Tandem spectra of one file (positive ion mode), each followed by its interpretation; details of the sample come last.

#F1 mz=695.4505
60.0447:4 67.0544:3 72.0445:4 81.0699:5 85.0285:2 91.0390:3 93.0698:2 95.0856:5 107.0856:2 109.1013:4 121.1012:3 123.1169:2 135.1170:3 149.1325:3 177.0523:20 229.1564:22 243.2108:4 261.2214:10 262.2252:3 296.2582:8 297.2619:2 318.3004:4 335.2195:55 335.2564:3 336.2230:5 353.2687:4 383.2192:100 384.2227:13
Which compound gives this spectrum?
Ion formula probably C40H64NaO8+. Observed at 349 s.
Peak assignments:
  81.0699 = C6H9+
  95.0856 = C7H11+
  109.1013 = C8H13+
  177.0523 = C8H10NaO3+
  229.1564 = C14H22NaO+
  261.2214 = C18H29O+
  335.2195 = C18H32NaO4+
  353.2687 = C21H37O4+
  383.2192 = C22H32NaO4+

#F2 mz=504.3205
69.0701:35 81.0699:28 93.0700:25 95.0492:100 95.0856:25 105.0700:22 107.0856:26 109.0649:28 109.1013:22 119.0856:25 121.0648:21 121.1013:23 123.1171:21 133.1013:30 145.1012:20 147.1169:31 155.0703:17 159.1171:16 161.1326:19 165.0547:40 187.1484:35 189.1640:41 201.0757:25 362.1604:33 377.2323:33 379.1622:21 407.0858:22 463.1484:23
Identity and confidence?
Low-mass fragments fit 161.1326 C12H17+, 159.1171 C12H15+, 155.0703 C8H11O3+, 147.1169 C11H15+, 145.1012 C11H13+, 133.1013 C10H13+, 123.1171 C9H15+, 121.0648 C8H9O+, 119.0856 C9H11+, 109.1013 C8H13+, 109.0649 C7H9O+, 107.0856 C8H11+, 105.0700 C8H9+, 95.0856 C7H11+, 95.0492 C6H7O+, 93.0700 C7H9+, 81.0699 C6H9+, 69.0701 C5H9+. Observed at 315 s.

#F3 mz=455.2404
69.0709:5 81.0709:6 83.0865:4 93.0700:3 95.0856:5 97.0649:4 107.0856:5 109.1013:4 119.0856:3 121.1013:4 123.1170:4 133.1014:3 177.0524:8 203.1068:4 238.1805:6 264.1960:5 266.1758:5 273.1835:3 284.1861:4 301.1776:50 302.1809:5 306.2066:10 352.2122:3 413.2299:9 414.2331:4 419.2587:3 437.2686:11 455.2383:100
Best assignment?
Ion formula probably C25H36NaO6+. Observed at 348 s.
Peak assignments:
  69.0709 = C5H9+
  81.0709 = C6H9+
  83.0865 = C6H11+
  93.0700 = C7H9+
  95.0856 = C7H11+
  97.0649 = C6H9O+
  107.0856 = C8H11+
  109.1013 = C8H13+
  119.0856 = C9H11+
  123.1170 = C9H15+
  133.1014 = C10H13+
  177.0524 = C8H10NaO3+
  203.1068 = C13H15O2+
  273.1835 = C16H26NaO2+
  301.1776 = C17H26NaO3+
  413.2299 = C23H34NaO5+
  455.2383 = C25H36NaO6+ precursor

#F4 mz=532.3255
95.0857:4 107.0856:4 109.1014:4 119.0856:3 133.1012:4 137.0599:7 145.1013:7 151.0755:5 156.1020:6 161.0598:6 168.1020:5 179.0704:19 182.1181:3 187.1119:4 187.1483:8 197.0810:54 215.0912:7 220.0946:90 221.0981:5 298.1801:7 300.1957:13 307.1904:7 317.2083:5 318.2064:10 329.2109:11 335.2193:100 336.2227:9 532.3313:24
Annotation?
Ion formula probably C28H47NNaO7+. The call may need more than this one scan. Observed at 298 s.
Peak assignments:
  107.0856 = C8H11+
  109.1014 = C8H13+
  137.0599 = C8H9O2+
  145.1013 = C11H13+
  151.0755 = C9H11O2+
  156.1020 = C8H14NO2+
  161.0598 = C10H9O2+
  168.1020 = C9H14NO2+
  179.0704 = C10H11O3+
  187.1483 = C14H19+
  197.0810 = C10H13O4+
  215.0912 = C10H15O5+
  220.0946 = C10H15NNaO3+
  300.1957 = C19H26NO2+
  307.1904 = C18H27O4+
  317.2083 = C18H30NaO3+
  318.2064 = C19H28NO3+
  329.2109 = C21H29O3+
  335.2193 = C18H32NaO4+

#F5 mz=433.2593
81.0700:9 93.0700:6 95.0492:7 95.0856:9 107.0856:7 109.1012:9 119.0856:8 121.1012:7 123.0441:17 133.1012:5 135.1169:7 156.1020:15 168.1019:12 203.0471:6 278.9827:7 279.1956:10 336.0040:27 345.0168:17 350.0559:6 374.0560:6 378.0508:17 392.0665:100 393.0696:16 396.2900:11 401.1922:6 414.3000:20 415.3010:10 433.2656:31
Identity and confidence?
Low-mass fragments fit 156.1020 C8H14NO2+, 135.1169 C10H15+, 133.1012 C10H13+, 123.0441 C7H7O2+, 119.0856 C9H11+, 109.1012 C8H13+, 107.0856 C8H11+, 95.0856 C7H11+, 95.0492 C6H7O+, 93.0700 C7H9+, 81.0700 C6H9+. Observed at 340 s.

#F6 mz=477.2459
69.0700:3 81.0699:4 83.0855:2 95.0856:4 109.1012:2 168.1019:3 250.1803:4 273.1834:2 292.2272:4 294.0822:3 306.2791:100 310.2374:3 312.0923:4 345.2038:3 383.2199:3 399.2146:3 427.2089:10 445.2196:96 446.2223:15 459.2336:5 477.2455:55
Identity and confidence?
Likely formula C24H38O8 ([M+Na]+, ion C24H38NaO8+). Observed at 360 s.

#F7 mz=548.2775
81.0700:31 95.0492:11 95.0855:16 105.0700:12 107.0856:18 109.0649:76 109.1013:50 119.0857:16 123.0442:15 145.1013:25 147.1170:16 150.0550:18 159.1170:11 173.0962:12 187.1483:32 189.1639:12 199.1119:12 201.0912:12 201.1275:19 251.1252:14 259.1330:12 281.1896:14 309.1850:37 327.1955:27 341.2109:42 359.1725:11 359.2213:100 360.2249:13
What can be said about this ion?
Ion formula probably C34H39NNaO4+. Another ion of the same compound would help confirm this. Observed at 361 s.
Peak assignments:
  81.0700 = C6H9+
  95.0492 = C6H7O+
  95.0855 = C7H11+
  105.0700 = C8H9+
  107.0856 = C8H11+
  109.0649 = C7H9O+
  109.1013 = C8H13+
  119.0857 = C9H11+
  123.0442 = C7H7O2+
  145.1013 = C11H13+
  147.1170 = C11H15+
  150.0550 = C8H8NO2+
  159.1170 = C12H15+
  173.0962 = C12H13O+
  187.1483 = C14H19+
  189.1639 = C14H21+
  199.1119 = C14H15O+
  201.0912 = C13H13O2+
  201.1275 = C14H17O+
  251.1252 = C12H20NaO4+
  259.1330 = C16H19O3+
  281.1896 = C20H25O+
  309.1850 = C21H25O2+
  327.1955 = C21H27O3+
  341.2109 = C22H29O3+
  359.2213 = C22H31O4+

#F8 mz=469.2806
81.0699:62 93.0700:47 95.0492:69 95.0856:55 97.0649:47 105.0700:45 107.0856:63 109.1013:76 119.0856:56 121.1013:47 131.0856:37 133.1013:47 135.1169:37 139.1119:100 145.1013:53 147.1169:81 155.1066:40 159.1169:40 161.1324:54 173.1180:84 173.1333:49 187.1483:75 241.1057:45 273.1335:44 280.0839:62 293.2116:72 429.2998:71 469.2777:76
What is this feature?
Ion formula probably C25H41O8+. Another ion of the same compound would help confirm this. Observed at 316 s.
Peak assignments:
  81.0699 = C6H9+
  93.0700 = C7H9+
  95.0492 = C6H7O+
  95.0856 = C7H11+
  97.0649 = C6H9O+
  105.0700 = C8H9+
  107.0856 = C8H11+
  109.1013 = C8H13+
  119.0856 = C9H11+
  131.0856 = C10H11+
  133.1013 = C10H13+
  135.1169 = C10H15+
  139.1119 = C9H15O+
  145.1013 = C11H13+
  147.1169 = C11H15+
  155.1066 = C9H15O2+
  159.1169 = C12H15+
  161.1324 = C12H17+
  173.1180 = C9H17O3+
  173.1333 = C13H17+
  187.1483 = C14H19+
  273.1335 = C13H21O6+
  293.2116 = C18H29O3+
  469.2777 = C25H41O8+ precursor

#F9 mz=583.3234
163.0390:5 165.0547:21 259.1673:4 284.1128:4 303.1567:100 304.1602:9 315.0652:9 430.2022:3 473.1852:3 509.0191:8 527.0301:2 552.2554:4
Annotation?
Ion formula probably C32H48NaO8+. Observed at 308 s.
Peak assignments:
  163.0390 = C9H7O3+
  165.0547 = C9H9O3+
  259.1673 = C15H24NaO2+
  303.1567 = C16H24NaO4+

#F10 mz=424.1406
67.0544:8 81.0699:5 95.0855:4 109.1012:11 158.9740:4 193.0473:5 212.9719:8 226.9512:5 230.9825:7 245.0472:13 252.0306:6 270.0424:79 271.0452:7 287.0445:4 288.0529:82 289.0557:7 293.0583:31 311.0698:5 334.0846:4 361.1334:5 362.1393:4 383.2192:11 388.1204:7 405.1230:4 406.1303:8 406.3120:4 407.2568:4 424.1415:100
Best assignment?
Low-mass fragments fit 109.1012 C8H13+, 81.0699 C6H9+, 67.0544 C5H7+. Observed at 355 s.

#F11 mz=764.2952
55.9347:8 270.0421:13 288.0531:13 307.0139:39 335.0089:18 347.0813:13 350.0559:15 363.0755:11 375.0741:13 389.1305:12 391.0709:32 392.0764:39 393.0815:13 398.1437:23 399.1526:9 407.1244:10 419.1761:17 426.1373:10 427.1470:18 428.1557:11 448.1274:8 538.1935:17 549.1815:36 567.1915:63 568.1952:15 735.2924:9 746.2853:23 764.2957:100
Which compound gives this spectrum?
Precursor loses H2O to 746.2853. Observed at 316 s.

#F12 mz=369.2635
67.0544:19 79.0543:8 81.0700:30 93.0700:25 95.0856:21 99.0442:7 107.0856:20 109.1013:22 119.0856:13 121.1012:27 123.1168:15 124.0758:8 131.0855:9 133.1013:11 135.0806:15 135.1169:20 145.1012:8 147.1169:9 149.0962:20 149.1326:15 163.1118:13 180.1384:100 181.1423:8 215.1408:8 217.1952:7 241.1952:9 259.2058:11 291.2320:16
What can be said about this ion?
Likely formula C21H36O5 ([M+H]+, ion C21H37O5+). Observed at 337 s.
Peak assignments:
  67.0544 = C5H7+
  79.0543 = C6H7+
  81.0700 = C6H9+
  93.0700 = C7H9+
  95.0856 = C7H11+
  99.0442 = C5H7O2+
  107.0856 = C8H11+
  109.1013 = C8H13+
  119.0856 = C9H11+
  123.1168 = C9H15+
  131.0855 = C10H11+
  133.1013 = C10H13+
  135.0806 = C9H11O+
  135.1169 = C10H15+
  145.1012 = C11H13+
  147.1169 = C11H15+
  149.0962 = C10H13O+
  149.1326 = C11H17+
  163.1118 = C11H15O+
  217.1952 = C16H25+
  241.1952 = C18H25+
  259.2058 = C18H27O+
  291.2320 = C19H31O2+

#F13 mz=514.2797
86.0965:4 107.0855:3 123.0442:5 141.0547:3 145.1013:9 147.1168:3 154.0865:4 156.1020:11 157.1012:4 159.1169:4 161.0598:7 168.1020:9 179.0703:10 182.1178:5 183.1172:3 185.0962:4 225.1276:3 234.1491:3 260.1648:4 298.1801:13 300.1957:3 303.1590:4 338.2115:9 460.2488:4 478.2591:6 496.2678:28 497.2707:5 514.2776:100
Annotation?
Ion formula C29H40NO7+; adduct and structure open. Observed at 308 s.
Peak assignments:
  86.0965 = C5H12N+
  107.0855 = C8H11+
  123.0442 = C7H7O2+
  141.0547 = C7H9O3+
  145.1013 = C11H13+
  147.1168 = C11H15+
  154.0865 = C8H12NO2+
  156.1020 = C8H14NO2+
  157.1012 = C12H13+
  159.1169 = C12H15+
  161.0598 = C10H9O2+
  168.1020 = C9H14NO2+
  179.0703 = C10H11O3+
  182.1178 = C10H16NO2+
  183.1172 = C14H15+
  185.0962 = C13H13O+
  225.1276 = C16H17O+
  234.1491 = C14H20NO2+
  260.1648 = C16H22NO2+
  298.1801 = C19H24NO2+
  300.1957 = C19H26NO2+
  303.1590 = C18H23O4+
  338.2115 = C22H28NO2+
  460.2488 = C29H34NO4+
  478.2591 = C29H36NO5+
  514.2776 = C29H40NO7+ precursor

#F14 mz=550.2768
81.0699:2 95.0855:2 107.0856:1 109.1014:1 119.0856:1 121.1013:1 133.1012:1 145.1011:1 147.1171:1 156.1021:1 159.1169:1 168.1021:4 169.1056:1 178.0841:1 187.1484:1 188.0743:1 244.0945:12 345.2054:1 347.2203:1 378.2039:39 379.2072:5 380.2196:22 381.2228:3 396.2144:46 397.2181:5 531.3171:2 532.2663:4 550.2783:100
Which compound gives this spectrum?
Low-mass fragments fit 168.1021 C9H14NO2+. Ranked ion formulas (unconfirmed): C27H40N3O9+ (94% of fragment height). Observed at 310 s.

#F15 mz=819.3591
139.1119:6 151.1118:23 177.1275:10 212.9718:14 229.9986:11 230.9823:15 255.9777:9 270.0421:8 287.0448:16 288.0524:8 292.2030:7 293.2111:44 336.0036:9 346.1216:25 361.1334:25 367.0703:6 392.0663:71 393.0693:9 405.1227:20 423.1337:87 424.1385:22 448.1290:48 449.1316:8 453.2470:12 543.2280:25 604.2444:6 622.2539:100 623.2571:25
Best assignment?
Low-mass fragments fit 151.1118 C10H15O+, 139.1119 C9H15O+. Observed at 294 s.

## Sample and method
Species: Alternaria
Mass spectrometer: Q Exactive
Preparation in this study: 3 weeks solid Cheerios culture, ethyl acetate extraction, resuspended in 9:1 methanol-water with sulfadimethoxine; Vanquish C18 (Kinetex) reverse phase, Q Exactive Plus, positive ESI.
Time: 3 weeks
Method: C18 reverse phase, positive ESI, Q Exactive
Extract: ethyl acetate
Material: fungal culture extract
Study: Chemical and Genetic Fungal Diversity
MassIVE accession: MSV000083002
